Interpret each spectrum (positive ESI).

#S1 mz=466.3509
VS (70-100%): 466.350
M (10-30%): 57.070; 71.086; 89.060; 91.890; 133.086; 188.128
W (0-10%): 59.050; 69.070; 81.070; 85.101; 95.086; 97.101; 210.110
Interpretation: C25H49NNaO5+; most likely C25H49NO5 as [M+Na]+. No structure assigned. Likely class: Fatty Acyls. Another ion of the same compound would help confirm this. Estimated probability 0.86. RT = 6.8 min.
Assigned peaks: 57.070 = C4H9+; 59.050 = C3H7O+; 69.070 = C5H9+; 71.086 = C5H11+; 81.070 = C6H9+; 85.101 = C6H13+; 95.086 = C7H11+; 97.101 = C7H13+; 188.128 = C9H18NO3+; 210.110 = C9H17NNaO3+; 466.350 = C25H49NNaO5+ precursor

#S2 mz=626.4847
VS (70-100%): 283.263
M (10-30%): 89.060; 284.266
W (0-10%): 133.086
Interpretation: [M+NH4]+ of C32H64O10; probably CCCCCCCCCCCCCCCC(=O)OCCOCCOCCOCCOCCOCCOCCOCCO or a near isomer. Likely class: Fatty Acyls. Estimated probability 0.78. RT = 6.9 min.
Structure candidates for C32H64O10 [M+NH4]+, most likely first: 0.78 CCCCCCCCCCCCCCCC(=O)OCCOCCOCCOCCOCCOCCOCCOCCO; 0.22 other
Assigned peaks: 89.060 = C4H9O2+; 133.086 = C6H13O3+; 283.263 = C18H35O2+

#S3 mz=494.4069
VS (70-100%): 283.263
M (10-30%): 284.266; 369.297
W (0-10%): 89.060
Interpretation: Ion formula probably C26H56NO7+. Some main peaks are unassigned, so the spectrum may be mixed. RT = 7.0 min

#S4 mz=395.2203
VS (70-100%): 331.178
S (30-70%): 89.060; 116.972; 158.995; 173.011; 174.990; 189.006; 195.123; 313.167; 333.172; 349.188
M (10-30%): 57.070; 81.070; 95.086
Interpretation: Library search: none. No confident formula. Low-mass fragments fit 95.086 C7H11+, 89.060 C4H9O2+, 81.070 C6H9+, 57.070 C4H9+. Often a marker: 89.060 (polyethylene glycol unit); isomers are possible. RT = 7.0 min

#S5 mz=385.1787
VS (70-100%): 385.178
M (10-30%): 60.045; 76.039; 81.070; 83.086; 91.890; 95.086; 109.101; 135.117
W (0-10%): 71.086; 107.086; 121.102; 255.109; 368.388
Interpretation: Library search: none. Candidate ion formulas, none certain: C18H29N2O5S+ (score 0.37, explains 69%). Low-mass fragments fit 135.117 C10H15+, 121.102 C9H13+, 109.101 C8H13+, 107.086 C8H11+, 95.086 C7H11+, 83.086 C6H11+, 81.070 C6H9+, 76.039 C2H6NO2+, 71.086 C5H11+, 60.045 C2H6NO+. RT = 7.0 min

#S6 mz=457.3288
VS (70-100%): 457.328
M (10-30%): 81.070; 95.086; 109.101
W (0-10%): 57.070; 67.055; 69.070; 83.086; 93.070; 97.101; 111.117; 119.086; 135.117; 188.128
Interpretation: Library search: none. Candidate ion formulas, none certain: C27H46NaO4+ (score 0.13, explains 90%). Low-mass fragments fit 135.117 C10H15+, 119.086 C9H11+, 111.117 C8H15+, 109.101 C8H13+, 97.101 C7H13+, 95.086 C7H11+, 93.070 C7H9+, 83.086 C6H11+, 81.070 C6H9+, 69.070 C5H9+, 67.055 C5H7+, 57.070 C4H9+. RT = 7.0 min

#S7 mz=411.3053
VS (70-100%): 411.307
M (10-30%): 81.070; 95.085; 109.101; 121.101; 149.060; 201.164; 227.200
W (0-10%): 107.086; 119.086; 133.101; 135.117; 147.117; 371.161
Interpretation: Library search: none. No confident formula. Low-mass fragments fit 147.117 C11H15+, 135.117 C10H15+, 133.101 C10H13+, 121.101 C9H13+, 119.086 C9H11+, 109.101 C8H13+, 107.086 C8H11+, 95.085 C7H11+, 81.070 C6H9+. RT = 7.0 min

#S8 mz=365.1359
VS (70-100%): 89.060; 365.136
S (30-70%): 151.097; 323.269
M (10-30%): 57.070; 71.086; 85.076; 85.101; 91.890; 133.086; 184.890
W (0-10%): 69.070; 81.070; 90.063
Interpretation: [M+Na]+ of C20H22O5; best candidate, uncertain: Di(propylene glycol) dibenzoate, CC(COCC(C)OC(=O)c1ccccc1)OC(=O)c1ccccc1. Likely class: Benzene and substituted derivatives. Another ion of the same compound would help confirm this. Estimated probability 0.58. RT = 7.1 min.
Assigned peaks: 57.070 = C4H9+; 69.070 = C5H9+; 71.086 = C5H11+; 81.070 = C6H9+; 85.101 = C6H13+; 151.097 = C6H15O4+; 365.136 = C20H22NaO5+ precursor

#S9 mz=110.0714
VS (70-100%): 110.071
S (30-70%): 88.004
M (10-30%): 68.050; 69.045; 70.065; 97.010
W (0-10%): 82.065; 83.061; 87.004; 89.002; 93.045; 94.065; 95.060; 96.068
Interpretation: Ion formula C5H8N3+; adduct and structure open. Estimated probability 1.00. RT = 7.1 min.
Assigned peaks: 68.050 = C4H6N+ (loss of CH2N2); 69.045 = C3H5N2+ (loss of C2H3N); 70.065 = C4H8N+ (loss of CN2); 83.061 = C4H7N2+ (loss of HCN); 93.045 = C5H5N2+ (loss of NH3); 110.071 = C5H8N3+ precursor

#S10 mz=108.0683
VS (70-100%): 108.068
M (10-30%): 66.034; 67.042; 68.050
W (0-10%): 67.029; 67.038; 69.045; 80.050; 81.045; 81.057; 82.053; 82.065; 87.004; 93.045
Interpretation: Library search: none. No confident formula. Neutral losses: HCN to 81.057. Low-mass fragments fit 93.045 C5H5N2+, 81.045 C4H5N2+, 80.050 C5H6N+, 69.045 C3H5N2+, 68.050 C4H6N+, 67.029 C3H3N2+, 66.034 C4H4N+. RT = 7.1 min

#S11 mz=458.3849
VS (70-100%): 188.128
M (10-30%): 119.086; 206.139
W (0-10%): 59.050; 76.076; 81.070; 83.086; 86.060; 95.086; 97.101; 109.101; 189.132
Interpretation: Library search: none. Candidate ion formulas, none certain: C26H52NO5+ (score 0.50, explains 94%). Low-mass fragments fit 119.086 C9H11+, 109.101 C8H13+, 97.101 C7H13+, 95.086 C7H11+, 86.060 C4H8NO+, 83.086 C6H11+, 81.070 C6H9+, 76.076 C3H10NO+, 59.050 C3H7O+. RT = 7.1 min

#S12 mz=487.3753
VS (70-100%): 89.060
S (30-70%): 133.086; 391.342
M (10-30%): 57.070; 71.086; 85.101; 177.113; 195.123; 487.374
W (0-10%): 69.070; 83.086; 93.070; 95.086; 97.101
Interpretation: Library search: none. Candidate ion formulas, none certain: C26H51N2O6+ (score 0.11, explains 89%). Low-mass fragments fit 133.086 C6H13O3+, 97.101 C7H13+, 95.086 C7H11+, 93.070 C7H9+, 89.060 C4H9O2+, 85.101 C6H13+, 83.086 C6H11+, 71.086 C5H11+, 69.070 C5H9+, 57.070 C4H9+. Often a marker: 133.086 (polyethylene glycol unit), 89.060 (polyethylene glycol unit); isomers are possible. RT = 7.1 min

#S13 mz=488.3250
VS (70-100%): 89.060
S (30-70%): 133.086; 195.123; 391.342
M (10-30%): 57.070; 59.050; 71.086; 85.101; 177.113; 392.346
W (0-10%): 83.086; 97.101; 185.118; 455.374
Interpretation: Tentatively CCCCCCCCCCCCCCOCCOCCOCCOCCOS(=O)(=O)O or a related isomer (C22H46O8S, [M+NH4]+). Likely class: Organic sulfuric acids and derivatives. Estimated probability 0.61. RT = 7.1 min.
Structure candidates for C22H46O8S [M+NH4]+, most likely first: 0.61 CCCCCCCCCCCCCCOCCOCCOCCOCCOS(=O)(=O)O; 0.39 other
Assigned peaks: 57.070 = C4H9+; 59.050 = C3H7O+; 71.086 = C5H11+; 83.086 = C6H11+; 85.101 = C6H13+; 89.060 = C4H9O2+; 97.101 = C7H13+; 133.086 = C6H13O3+; 177.113 = C8H17O4+; 185.118 = C10H17O3+; 195.123 = C8H19O5+; 391.342 = C22H47O5+ (loss of H3NO3S)

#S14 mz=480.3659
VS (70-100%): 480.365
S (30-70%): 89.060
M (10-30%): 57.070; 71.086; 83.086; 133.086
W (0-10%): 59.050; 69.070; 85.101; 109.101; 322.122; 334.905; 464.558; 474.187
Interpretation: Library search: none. No confident formula. Low-mass fragments fit 133.086 C6H13O3+, 109.101 C8H13+, 89.060 C4H9O2+, 85.101 C6H13+, 83.086 C6H11+, 71.086 C5H11+, 69.070 C5H9+, 59.050 C3H7O+, 57.070 C4H9+. Often a marker: 133.086 (polyethylene glycol unit), 89.060 (polyethylene glycol unit); isomers are possible. RT = 7.1 min

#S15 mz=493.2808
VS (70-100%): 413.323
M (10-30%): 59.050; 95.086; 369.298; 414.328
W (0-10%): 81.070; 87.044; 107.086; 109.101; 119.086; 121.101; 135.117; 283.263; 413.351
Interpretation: Tentatively CCCCCCCCCCCCCCOCCOCCOCCOCCOS(=O)(=O)O or a related isomer (C22H46O8S, [M+Na]+). Likely class: Organic sulfuric acids and derivatives. Another ion of the same compound would help confirm this. Estimated probability 0.57. RT = 7.2 min.
Assigned peaks: 59.050 = C3H7O+; 81.070 = C6H9+; 87.044 = C4H7O2+; 95.086 = C7H11+; 107.086 = C8H11+; 109.101 = C8H13+; 119.086 = C9H11+; 121.101 = C9H13+; 135.117 = C10H15+; 283.263 = C18H35O2+; 369.298 = C20H42NaO4+; 413.323 = C22H46NaO5+ (loss of SO3)

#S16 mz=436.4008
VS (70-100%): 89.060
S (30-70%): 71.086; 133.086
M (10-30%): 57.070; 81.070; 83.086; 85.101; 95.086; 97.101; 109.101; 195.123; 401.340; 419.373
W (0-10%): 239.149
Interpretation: C24H54NO5+; most likely C24H50O5 as [M+NH4]+. No structure assigned. Estimated probability 0.89. RT = 7.3 min.
Structure candidates for C24H50O5 [M+NH4]+, most likely first: 0.49 2-[2-[2-(2-hexadecoxyethoxy)ethoxy]ethoxy]ethanol, CCCCCCCCCCCCCCCCOCCOCCOCCOCCO; 0.51 other
Assigned peaks: 57.070 = C4H9+; 71.086 = C5H11+; 81.070 = C6H9+; 83.086 = C6H11+; 85.101 = C6H13+; 95.086 = C7H11+; 97.101 = C7H13+; 109.101 = C8H13+; 195.123 = C8H19O5+; 419.373 = C24H51O5+ (loss of NH3)

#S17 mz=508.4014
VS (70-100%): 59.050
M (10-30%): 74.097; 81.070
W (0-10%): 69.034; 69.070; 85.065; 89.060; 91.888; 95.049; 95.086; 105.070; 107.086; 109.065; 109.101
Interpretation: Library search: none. No confident formula. Low-mass fragments fit 109.101 C8H13+, 109.065 C7H9O+, 107.086 C8H11+, 95.086 C7H11+, 95.049 C6H7O+, 89.060 C4H9O2+, 85.065 C5H9O+, 81.070 C6H9+, 74.097 C4H12N+, 69.070 C5H9+, 59.050 C3H7O+. RT = 7.3 min

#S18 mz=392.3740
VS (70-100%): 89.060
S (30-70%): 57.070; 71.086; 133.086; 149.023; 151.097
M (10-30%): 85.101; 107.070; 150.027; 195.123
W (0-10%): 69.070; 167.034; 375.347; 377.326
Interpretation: Tentatively 2-[2-(2-hexadecoxyethoxy)ethoxy]ethanol, CCCCCCCCCCCCCCCCOCCOCCOCCO or a related isomer (C22H46O4, [M+NH4]+). Estimated probability 0.51. RT = 7.3 min.
Structure candidates for C22H46O4 [M+NH4]+, most likely first: 0.51 2-[2-(2-hexadecoxyethoxy)ethoxy]ethanol, CCCCCCCCCCCCCCCCOCCOCCOCCO; 0.04 2-[2-[2-(2-hexyldecoxy)ethoxy]ethoxy]ethanol, CCCCCCCCC(CCCCCC)COCCOCCOCCO; 0.03 CC(C)CCCCCCCCCCCCCOCCOCCOCCO (in silico); 0.42 other
Assigned peaks: 57.070 = C4H9+; 69.070 = C5H9+; 71.086 = C5H11+; 85.101 = C6H13+; 107.070 = C4H11O3+; 151.097 = C6H15O4+; 375.347 = C22H47O4+ (loss of NH3)

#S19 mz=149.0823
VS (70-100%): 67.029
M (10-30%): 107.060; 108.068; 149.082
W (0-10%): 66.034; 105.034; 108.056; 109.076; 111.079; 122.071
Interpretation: C7H9N4+; most likely C7H8N4 as [M+H]+. No structure assigned. Estimated probability 0.79. RT = 7.3 min.
Structure candidates for C7H8N4 [M+H]+, most likely first: 0.31 (2,6-dimethylpyrimidin-4-yl)cyanamide, Cc1cc(NC#N)nc(C)n1; 0.14 (4,6-Dimethylpyrimidin-2-yl)cyanamide, Cc1cc(C)nc(NC#N)n1; 0.10 5,7-dimethyl-[1,2,4]triazolo[1,5-a]pyrimidine, Cc1cc(C)n2ncnc2n1; 0.45 other
Assigned peaks: 66.034 = C4H4N+ (loss of C3H5N3); 67.029 = C3H3N2+ (loss of C4H6N2); 107.060 = C6H7N2+ (loss of CH2N2); 108.056 = C5H6N3+ (loss of C2H3N); 108.068 = C6H8N2+•; 109.076 = C6H9N2+ (loss of CN2); 122.071 = C6H8N3+ (loss of HCN); 149.082 = C7H9N4+ precursor

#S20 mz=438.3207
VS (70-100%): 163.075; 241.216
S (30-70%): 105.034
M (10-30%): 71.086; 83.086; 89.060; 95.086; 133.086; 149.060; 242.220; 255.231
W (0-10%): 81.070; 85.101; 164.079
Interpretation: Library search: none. Candidate ion formulas, none certain: C25H44NO5+ (score 0.88, explains 85%). Under C25H44NO5+: main product ions: 255.231 C16H31O2+, 241.216 C15H29O2+, 163.075 C10H11O2+, 149.060 C9H9O2+, 105.034 C7H5O+, 95.086 C7H11+, 85.101 C6H13+, 83.086 C6H11+, 81.070 C6H9+, 71.086 C5H11+. RT = 7.4 min

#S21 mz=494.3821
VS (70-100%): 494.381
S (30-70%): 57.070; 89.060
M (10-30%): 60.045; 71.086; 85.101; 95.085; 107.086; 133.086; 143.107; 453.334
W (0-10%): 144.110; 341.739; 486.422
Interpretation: C27H53NNaO5+; most likely C27H53NO5 as [M+Na]+. No structure assigned. Likely class: Fatty Acyls. Another ion of the same compound would help confirm this. Estimated probability 0.89. RT = 7.4 min.
Assigned peaks: 57.070 = C4H9+; 60.045 = C2H6NO+; 71.086 = C5H11+; 85.101 = C6H13+; 95.085 = C7H11+; 107.086 = C8H11+; 143.107 = C8H15O2+; 494.381 = C27H53NNaO5+ precursor

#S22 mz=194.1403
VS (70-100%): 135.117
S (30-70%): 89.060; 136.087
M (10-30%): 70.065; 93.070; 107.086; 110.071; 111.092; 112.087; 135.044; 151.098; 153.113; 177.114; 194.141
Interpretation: Ion formula C9H16N5+; adduct and structure open. Another ion of the same compound would help confirm this. Estimated probability 0.96. RT = 7.4 min.
Assigned peaks: 70.065 = C4H8N+; 110.071 = C5H8N3+ (loss of C4H8N2); 111.092 = C6H11N2+ (loss of C3H5N3); 112.087 = C5H10N3+ (loss of C4H6N2); 136.087 = C7H10N3+ (loss of C2H6N2); 151.098 = C7H11N4+ (loss of C2H5N); 153.113 = C7H13N4+ (loss of C2H3N); 194.141 = C9H16N5+ precursor

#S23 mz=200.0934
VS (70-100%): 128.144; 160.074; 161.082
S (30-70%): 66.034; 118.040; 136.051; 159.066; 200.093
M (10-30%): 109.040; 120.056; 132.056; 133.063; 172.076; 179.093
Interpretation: Ion formula probably C10H10N5+. This spectrum alone may not be enough to confirm it. Estimated probability 0.80. RT = 7.4 min.
Assigned peaks: 66.034 = C4H4N+; 118.040 = C6H4N3+ (loss of C4H6N2); 120.056 = C6H6N3+ (loss of C4H4N2); 132.056 = C7H6N3+ (loss of C3H4N2); 133.063 = C7H7N3+•; 159.066 = C8H7N4+ (loss of C2H3N); 160.074 = C8H8N4+•; 161.082 = C8H9N4+ (loss of C2HN); 200.093 = C10H10N5+ precursor

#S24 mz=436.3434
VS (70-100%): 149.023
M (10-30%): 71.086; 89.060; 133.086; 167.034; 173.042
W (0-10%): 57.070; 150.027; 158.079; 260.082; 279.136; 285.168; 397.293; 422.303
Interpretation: C26H46NO4+; most likely C26H42O4 as [M+NH4]+. No structure assigned. A better scan would help confirm this. Estimated probability 0.86. RT = 7.5 min.
Structure candidates for C26H42O4 [M+NH4]+, most likely first: 0.10 Dinonyl phthalate, CCCCCCCCCOC(=O)c1ccccc1C(=O)OCCCCCCCCC; 0.05 Octyl decyl phthalate, CCCCCCCCCCOC(=O)c1ccccc1C(=O)OCCCCCCCC; 0.03 1-O-heptyl 2-O-undecyl benzene-1,2-dicarboxylate, CCCCCCCCCCCOC(=O)c1ccccc1C(=O)OCCCCCCC; 0.03 bis(2-ethylheptyl) benzene-1,2-dicarboxylate, CCCCCC(CC)COC(=O)c1ccccc1C(=O)OCC(CC)CCCCC; 0.79 other
Assigned peaks: 57.070 = C4H9+; 71.086 = C5H11+; 149.023 = C8H5O3+; 167.034 = C8H7O4+

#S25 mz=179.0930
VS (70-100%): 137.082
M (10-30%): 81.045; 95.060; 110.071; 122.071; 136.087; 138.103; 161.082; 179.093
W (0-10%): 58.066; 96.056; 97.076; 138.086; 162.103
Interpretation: C8H11N4O+; most likely C8H10N4O as [M+H]+. No structure assigned. Estimated probability 0.84. RT = 8.1 min.
Assigned peaks: 58.066 = C3H8N+; 81.045 = C4H5N2+ (loss of C4H6N2O); 95.060 = C5H7N2+ (loss of C3H4N2O); 96.056 = C4H6N3+ (loss of C4H5NO); 97.076 = C5H9N2+ (loss of C3H2N2O); 110.071 = C5H8N3+ (loss of C3H3NO); 122.071 = C6H8N3+ (loss of C2H3NO); 136.087 = C7H10N3+ (loss of HNCO); 137.082 = C6H9N4+ (loss of C2H2O); 161.082 = C8H9N4+ (loss of H2O); 179.093 = C8H11N4O+ precursor

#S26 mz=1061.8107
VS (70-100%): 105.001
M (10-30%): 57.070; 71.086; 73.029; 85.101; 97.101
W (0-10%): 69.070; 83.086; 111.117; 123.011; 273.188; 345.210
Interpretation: Ion formula probably C60H117O10S2+. Likely class: Carboxylic acids and derivatives. Estimated probability 0.75. RT = 8.1 min.
Structure candidates for C30H58O5S [2M+H]+, most likely first: 0.21 Didodecyl 3,3'-sulphinylbispropionate, CCCCCCCCCCCCOC(=O)CC[S+]([O-])CCC(=O)OCCCCCCCCCCCC; 0.06 CCCCCCCCCCCCOC(=O)CCSCCC(=O)OCCCCCCCCCCCCO (in silico); 0.04 CCCCCCCCCCCCOC(=O)CCSCCC(OCCCCCCCCCCCC)=[O+][O-]; 0.69 other
Assigned peaks: 57.070 = C4H9+; 69.070 = C5H9+; 71.086 = C5H11+; 73.029 = C3H5O2+; 83.086 = C6H11+; 85.101 = C6H13+; 97.101 = C7H13+; 105.001 = C3H5O2S+; 111.117 = C8H15+; 123.011 = C3H7O3S+; 273.188 = C15H29O2S+; 345.210 = C18H33O4S+

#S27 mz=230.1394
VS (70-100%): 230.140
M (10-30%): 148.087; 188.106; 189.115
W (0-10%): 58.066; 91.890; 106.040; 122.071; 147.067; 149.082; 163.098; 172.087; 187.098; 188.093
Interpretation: Ion formula probably C12H16N5+. This spectrum alone may not be enough to confirm it. Estimated probability 0.65. RT = 8.2 min.
Assigned peaks: 58.066 = C3H8N+; 106.040 = C5H4N3+; 122.071 = C6H8N3+; 147.067 = C7H7N4+ (loss of C5H9N); 148.087 = C8H10N3+ (loss of C4H6N2); 149.082 = C7H9N4+ (loss of C5H7N); 163.098 = C8H11N4+ (loss of C4H5N); 172.087 = C10H10N3+ (loss of C2H6N2); 187.098 = C10H11N4+ (loss of C2H5N); 188.093 = C9H10N5+ (loss of C3H6); 188.106 = C10H12N4+•; 230.140 = C12H16N5+ precursor

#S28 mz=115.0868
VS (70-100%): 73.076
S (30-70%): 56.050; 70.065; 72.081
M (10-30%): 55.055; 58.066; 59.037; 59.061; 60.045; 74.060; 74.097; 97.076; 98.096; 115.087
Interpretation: C5H11N2O+; most likely C5H10N2O as [M+H]+. No structure assigned. Estimated probability 0.90. RT = 8.2 min.
Assigned peaks: 55.055 = C4H7+ (loss of CH4N2O); 56.050 = C3H6N+ (loss of C2H5NO); 58.066 = C3H8N+ (loss of C2H3NO); 59.061 = C2H7N2+ (loss of C3H4O); 60.045 = C2H6NO+ (loss of C3H5N); 70.065 = C4H8N+ (loss of CH3NO); 72.081 = C4H10N+ (loss of HNCO); 73.076 = C3H9N2+ (loss of C2H2O); 74.060 = C3H8NO+ (loss of C2H3N); 97.076 = C5H9N2+ (loss of H2O); 115.087 = C5H11N2O+ precursor

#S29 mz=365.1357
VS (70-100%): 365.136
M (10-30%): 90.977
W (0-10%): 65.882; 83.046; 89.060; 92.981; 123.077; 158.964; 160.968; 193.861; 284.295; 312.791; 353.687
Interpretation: Ion formula C20H22NaO5+; adduct and structure open. Another ion of the same compound would help confirm this. RT = 8.2 min

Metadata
Species: Homo sapiens
MS platform: Q Exactive
Preparation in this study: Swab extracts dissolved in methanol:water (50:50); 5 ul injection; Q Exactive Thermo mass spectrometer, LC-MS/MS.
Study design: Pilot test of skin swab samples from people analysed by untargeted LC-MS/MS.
Material: skin swab
Extract: methanol:water (50:50)
Method: Q Exactive, LC-MS/MS
Project: CMI Loreal pilot swab samples test
